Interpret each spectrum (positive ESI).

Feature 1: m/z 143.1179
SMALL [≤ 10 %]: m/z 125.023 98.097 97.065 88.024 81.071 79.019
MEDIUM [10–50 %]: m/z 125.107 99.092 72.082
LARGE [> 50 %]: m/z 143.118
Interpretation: Likely formula C7H14N2O ([M+H]+, ion C7H15N2O+). Collision energy 27.5.
Fragment ions: 72.082 C4H10N+ (C3H5NO lost); 81.071 C6H9+ (CH6N2O lost); 97.065 C6H9O+ (CH6N2 lost); 98.097 C6H12N+ (CH3NO lost); 99.092 C5H11N2+ (C2H4O lost); 125.107 C7H13N2+ (H2O lost); 143.118 C7H15N2O+ precursor

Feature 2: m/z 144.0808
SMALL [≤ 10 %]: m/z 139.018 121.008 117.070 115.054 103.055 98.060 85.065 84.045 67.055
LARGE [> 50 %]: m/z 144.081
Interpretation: Composition C10H10N+; not identified further. Collision energy 27.5.

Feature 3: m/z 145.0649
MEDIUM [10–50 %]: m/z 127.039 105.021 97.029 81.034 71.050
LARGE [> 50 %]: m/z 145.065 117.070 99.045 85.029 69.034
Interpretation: Best ion formula, uncertain: C10H9O+. Collision energy 27.5.

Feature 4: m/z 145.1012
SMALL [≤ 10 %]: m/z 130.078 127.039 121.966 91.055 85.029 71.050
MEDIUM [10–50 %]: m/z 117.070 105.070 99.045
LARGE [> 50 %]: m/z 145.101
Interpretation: Best ion formula, uncertain: C11H13+. This spectrum alone may not be enough to confirm it. Collision energy 27.5.

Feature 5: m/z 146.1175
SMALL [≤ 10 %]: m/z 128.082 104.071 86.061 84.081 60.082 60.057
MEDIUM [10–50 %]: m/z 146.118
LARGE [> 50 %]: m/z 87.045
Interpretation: Tentatively Deoxycarnitine, C[N+](C)(C)CCCC(=O)O (C7H16NO2, [M]+). Collision energy 27.5.
Fragment ions: 60.082 C3H10N+ (C4H6O2 lost); 86.061 C4H8NO+ (C3H8O lost); 87.045 C4H7O2+ (C3H9N lost); 146.118 C7H16NO2+ precursor
Chance of each structure for C7H16NO2 [M]+: Deoxycarnitine, C[N+](C)(C)CCCC(=O)O, p=0.65; Acetylcholine, CC(=O)OCC[N+](C)(C)C, p=0.16; other, p=0.19

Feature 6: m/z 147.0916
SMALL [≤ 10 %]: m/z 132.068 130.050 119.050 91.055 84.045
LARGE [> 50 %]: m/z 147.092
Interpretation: Likely formula C9H10N2 ([M+H]+, ion C9H11N2+). Collision energy 27.5.

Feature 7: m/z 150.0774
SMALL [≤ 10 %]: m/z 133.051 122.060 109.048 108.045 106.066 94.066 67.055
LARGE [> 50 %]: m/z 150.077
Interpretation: Composition C6H8N5+; not identified further. Collision energy 27.5.

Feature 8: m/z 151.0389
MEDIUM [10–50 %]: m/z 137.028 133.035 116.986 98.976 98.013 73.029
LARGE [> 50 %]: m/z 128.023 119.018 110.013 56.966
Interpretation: No formula scored well. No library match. Collision energy 27.5.

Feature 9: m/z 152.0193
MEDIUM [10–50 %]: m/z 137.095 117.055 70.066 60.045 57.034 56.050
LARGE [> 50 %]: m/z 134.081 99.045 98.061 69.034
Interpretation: No formula scored well. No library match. Collision energy 27.5.

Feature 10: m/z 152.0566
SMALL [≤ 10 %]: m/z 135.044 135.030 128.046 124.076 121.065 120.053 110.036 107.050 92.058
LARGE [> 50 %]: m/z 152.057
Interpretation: Composition C5H6N5O+; not identified further. Collision energy 27.5.

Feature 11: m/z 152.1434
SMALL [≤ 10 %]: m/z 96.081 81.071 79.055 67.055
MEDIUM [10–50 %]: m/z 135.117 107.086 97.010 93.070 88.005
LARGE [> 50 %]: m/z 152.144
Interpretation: Composition C10H18N+; not identified further. Collision energy 27.5.
Fragment ions: 67.055 C5H7+ (C5H11N lost); 81.071 C6H9+ (C4H9N lost); 93.070 C7H9+ (C3H9N lost); 96.081 C6H10N+ (C4H8 lost); 107.086 C8H11+ (C2H7N lost); 135.117 C10H15+ (NH3 lost); 152.144 C10H18N+ precursor

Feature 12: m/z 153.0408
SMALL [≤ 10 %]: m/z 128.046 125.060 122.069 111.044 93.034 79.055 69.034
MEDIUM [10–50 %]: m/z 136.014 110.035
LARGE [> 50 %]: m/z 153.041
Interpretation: Tentatively Oxypurinol, O=c1nc2[nH][nH]cc-2c(=O)[nH]1 (C5H4N4O2, [M+H]+). Collision energy 27.5.
Fragment ions: 110.035 C4H4N3O+ (HNCO lost); 153.041 C5H5N4O2+ precursor
Chance of each structure for C5H4N4O2 [M+H]+: Oxypurinol, O=c1nc2[nH][nH]cc-2c(=O)[nH]1, p=0.57; other, p=0.43

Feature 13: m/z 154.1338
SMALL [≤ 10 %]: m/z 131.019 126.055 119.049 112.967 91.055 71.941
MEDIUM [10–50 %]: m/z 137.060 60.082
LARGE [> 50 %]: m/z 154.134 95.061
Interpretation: Likely formula C8H15N3 ([M+H]+, ion C8H16N3+). Collision energy 27.5.
Fragment ions: 60.082 C3H10N+ (C5H6N2 lost); 95.061 C5H7N2+ (C3H9N lost); 154.134 C8H16N3+ precursor

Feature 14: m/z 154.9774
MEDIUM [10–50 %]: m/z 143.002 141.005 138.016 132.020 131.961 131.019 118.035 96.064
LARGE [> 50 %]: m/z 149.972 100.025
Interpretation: No formula scored well. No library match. Collision energy 27.5.

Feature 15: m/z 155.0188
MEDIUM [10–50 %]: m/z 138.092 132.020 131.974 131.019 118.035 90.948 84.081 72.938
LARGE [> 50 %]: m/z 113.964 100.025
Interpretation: No formula scored well. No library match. Collision energy 27.5.

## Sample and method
Species named by the depositors: Coptis chinensis
MS platform: Q Exactive
Data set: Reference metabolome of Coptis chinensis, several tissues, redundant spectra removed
